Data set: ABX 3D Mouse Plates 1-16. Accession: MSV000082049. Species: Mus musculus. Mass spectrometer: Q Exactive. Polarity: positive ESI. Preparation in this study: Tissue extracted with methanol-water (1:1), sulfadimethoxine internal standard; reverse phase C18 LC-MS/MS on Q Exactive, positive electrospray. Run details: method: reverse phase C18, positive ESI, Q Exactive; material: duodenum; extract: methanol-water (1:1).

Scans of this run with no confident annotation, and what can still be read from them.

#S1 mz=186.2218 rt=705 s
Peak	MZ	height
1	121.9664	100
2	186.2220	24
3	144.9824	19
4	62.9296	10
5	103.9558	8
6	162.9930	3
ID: Ion formula probably C12H28N+. Some main peaks are unassigned, so the spectrum may be mixed.

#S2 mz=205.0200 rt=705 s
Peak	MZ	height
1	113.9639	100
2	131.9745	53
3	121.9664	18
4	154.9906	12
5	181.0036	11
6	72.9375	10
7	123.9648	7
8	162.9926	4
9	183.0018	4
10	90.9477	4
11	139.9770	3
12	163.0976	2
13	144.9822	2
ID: Reads as inorganic or metal-containing ion.

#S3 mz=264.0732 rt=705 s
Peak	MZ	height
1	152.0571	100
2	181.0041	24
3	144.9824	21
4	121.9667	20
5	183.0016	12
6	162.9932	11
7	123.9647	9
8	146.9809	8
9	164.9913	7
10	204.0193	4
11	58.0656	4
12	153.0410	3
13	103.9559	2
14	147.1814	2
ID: Ranked ion formulas (unconfirmed): C10H18NO3S2+ 0.17.

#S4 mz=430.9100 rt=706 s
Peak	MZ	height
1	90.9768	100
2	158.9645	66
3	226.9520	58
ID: Reads as inorganic or metal-containing ion.

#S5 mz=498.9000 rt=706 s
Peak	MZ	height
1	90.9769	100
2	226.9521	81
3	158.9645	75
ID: Probably not a sample metabolite as such: salt cluster ion, C7H3O10F6Na6+.

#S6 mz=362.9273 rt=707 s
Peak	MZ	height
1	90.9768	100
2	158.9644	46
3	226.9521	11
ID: Probably not a sample metabolite as such: salt cluster ion, C5H5O10Na6+.

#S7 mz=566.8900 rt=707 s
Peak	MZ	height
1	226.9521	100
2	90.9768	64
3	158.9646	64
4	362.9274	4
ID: Reads as inorganic or metal-containing ion.

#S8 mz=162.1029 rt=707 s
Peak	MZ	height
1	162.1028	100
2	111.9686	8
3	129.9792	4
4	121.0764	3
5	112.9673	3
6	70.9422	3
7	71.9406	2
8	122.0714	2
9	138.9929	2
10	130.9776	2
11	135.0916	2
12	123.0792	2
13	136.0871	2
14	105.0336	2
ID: The ion is C9H12N3+. A better scan would help confirm this.

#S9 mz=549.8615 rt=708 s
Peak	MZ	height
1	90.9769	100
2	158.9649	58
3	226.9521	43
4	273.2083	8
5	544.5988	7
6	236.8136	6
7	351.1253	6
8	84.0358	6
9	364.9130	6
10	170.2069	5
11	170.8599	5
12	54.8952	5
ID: Reads as inorganic or metal-containing ion.

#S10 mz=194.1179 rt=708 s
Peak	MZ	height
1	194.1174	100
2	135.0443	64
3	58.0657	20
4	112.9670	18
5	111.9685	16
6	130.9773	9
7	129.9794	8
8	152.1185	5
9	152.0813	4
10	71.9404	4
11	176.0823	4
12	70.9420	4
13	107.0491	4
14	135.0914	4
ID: C11H16NO2+; most likely C11H16NO2 as [M]+. No structure assigned.
Chance of each structure for C11H16NO2 [M]+: (4-carboxyphenyl)methyl-trimethylazanium, C[N+](C)(C)Cc1ccc(C(=O)O)cc1 0.32; not listed 0.68
Fragment ions: m/z 194.1174 C11H16NO2+ precursor; m/z 135.0443 C8H7O2+ loss of C3H9N; m/z 107.0491 C7H7O+ loss of C4H9NO; m/z 58.0657 C3H8N+

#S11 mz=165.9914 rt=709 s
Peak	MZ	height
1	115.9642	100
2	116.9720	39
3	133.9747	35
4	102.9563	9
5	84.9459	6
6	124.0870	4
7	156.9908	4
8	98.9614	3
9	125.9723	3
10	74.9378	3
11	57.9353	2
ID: Reads as inorganic or metal-containing ion.

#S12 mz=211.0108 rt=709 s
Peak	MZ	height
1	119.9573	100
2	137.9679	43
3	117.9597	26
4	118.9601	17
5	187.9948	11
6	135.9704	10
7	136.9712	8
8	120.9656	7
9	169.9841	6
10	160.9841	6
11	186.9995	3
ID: Reads as inorganic or metal-containing ion.

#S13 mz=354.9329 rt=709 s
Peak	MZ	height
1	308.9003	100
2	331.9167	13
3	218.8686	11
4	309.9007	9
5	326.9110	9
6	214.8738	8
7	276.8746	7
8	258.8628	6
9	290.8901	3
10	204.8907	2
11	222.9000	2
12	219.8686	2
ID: Reads as inorganic or metal-containing ion.

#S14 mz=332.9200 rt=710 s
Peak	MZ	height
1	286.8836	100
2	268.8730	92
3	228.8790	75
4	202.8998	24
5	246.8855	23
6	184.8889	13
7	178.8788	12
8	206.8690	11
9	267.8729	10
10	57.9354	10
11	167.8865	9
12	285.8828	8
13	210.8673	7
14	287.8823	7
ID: Reads as inorganic or metal-containing ion.

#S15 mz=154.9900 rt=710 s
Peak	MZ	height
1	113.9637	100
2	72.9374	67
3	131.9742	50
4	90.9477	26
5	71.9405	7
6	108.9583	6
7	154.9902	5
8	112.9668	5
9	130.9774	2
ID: Reads as inorganic or metal-containing ion.

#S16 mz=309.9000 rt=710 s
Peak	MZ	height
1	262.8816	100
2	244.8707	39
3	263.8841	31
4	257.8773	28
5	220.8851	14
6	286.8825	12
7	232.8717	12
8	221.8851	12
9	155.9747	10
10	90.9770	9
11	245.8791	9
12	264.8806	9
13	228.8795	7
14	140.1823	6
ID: Reads as inorganic or metal-containing ion.

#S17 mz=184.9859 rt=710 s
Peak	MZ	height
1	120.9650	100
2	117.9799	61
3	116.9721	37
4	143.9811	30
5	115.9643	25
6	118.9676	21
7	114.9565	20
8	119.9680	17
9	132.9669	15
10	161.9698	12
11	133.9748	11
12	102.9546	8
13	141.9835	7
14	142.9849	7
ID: Reads as inorganic or metal-containing ion. A better scan would help confirm this.

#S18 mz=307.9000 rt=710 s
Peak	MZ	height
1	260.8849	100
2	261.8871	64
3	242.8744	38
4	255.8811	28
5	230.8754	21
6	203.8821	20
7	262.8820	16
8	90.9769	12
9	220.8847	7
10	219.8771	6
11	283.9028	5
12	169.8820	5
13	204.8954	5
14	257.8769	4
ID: Reads as inorganic or metal-containing ion.

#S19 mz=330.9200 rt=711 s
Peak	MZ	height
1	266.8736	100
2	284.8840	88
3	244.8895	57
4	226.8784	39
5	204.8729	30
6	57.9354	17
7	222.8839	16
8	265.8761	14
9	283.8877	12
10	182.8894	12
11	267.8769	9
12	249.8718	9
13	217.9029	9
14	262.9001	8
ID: Reads as inorganic or metal-containing ion.

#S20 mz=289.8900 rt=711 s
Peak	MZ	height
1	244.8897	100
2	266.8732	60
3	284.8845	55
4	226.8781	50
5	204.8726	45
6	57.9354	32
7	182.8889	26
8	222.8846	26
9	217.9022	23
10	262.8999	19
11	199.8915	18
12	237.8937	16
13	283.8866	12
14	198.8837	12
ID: Reads as inorganic or metal-containing ion.

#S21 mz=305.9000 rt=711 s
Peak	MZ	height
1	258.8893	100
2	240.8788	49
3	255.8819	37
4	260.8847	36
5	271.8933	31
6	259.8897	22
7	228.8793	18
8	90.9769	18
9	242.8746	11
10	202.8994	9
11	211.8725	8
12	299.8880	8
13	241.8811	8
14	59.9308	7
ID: Reads as inorganic or metal-containing ion.

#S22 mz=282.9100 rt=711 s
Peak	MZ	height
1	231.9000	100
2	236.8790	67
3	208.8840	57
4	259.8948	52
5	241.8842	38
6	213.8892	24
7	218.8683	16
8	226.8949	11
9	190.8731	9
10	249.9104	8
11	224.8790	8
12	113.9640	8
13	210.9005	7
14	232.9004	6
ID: Reads as inorganic or metal-containing ion.

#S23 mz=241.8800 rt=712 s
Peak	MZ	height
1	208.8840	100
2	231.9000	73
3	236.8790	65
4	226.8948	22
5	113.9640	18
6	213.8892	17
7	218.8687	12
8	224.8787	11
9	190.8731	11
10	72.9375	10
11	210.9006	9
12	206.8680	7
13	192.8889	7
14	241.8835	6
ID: Reads as inorganic or metal-containing ion.

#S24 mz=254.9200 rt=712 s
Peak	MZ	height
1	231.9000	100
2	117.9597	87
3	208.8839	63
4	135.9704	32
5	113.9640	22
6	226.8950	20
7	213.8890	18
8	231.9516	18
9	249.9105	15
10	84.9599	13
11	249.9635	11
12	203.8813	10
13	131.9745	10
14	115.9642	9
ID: Reads as inorganic or metal-containing ion.

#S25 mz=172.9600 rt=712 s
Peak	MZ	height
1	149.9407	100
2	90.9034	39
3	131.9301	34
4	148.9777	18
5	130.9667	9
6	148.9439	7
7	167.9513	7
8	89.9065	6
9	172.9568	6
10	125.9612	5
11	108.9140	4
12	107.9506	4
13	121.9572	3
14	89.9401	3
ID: Reads as inorganic or metal-containing ion.

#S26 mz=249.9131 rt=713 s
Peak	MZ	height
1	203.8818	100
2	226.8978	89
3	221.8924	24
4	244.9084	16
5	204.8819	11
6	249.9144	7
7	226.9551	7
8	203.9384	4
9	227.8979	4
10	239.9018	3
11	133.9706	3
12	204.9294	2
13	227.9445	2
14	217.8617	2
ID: Reads as inorganic or metal-containing ion.

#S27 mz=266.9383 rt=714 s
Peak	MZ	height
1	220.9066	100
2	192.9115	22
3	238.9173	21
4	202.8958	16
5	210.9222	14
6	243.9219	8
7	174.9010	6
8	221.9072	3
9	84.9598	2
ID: Reads as inorganic or metal-containing ion.

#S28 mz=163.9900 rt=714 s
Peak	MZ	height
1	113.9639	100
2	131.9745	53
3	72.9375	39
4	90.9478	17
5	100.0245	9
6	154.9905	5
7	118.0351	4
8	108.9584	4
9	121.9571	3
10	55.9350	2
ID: Reads as inorganic or metal-containing ion.

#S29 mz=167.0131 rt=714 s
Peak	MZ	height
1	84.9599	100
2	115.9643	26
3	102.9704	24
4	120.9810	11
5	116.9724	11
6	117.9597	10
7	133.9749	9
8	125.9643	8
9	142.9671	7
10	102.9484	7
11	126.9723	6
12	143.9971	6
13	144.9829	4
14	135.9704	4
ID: Reads as inorganic or metal-containing ion.
